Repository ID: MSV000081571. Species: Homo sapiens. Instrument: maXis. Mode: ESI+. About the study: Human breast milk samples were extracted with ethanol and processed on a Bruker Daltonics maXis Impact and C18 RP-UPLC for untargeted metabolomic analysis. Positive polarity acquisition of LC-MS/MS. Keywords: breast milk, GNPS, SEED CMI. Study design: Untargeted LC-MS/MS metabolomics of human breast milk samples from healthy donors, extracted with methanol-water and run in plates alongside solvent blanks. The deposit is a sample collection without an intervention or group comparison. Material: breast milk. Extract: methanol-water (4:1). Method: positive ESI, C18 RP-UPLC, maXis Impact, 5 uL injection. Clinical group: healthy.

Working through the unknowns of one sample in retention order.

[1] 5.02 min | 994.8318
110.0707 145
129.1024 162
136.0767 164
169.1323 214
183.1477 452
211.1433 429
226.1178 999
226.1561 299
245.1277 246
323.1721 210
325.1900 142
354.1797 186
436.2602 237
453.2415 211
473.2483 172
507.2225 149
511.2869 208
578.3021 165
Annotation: Low-mass fragments fit 129.1024 C6H13N2O+, 110.0707 C5H8N3+. No formula scored well. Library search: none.

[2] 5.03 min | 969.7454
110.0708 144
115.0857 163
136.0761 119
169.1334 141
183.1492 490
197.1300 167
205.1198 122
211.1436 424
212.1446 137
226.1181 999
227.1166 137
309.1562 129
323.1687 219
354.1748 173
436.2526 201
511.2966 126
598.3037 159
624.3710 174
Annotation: Low-mass fragments fit 169.1334 C9H17N2O+, 136.0761 C8H10NO+, 115.0857 C5H11N2O+, 110.0708 C5H8N3+. No formula scored well. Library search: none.

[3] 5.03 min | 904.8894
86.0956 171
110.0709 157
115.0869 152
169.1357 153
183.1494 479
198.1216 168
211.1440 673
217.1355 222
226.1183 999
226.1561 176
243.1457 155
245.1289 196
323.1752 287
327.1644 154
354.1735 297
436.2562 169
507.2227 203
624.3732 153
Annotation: Low-mass fragments fit 115.0869 C5H11N2O+, 110.0709 C5H8N3+, 86.0956 C5H12N+. No formula scored well. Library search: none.
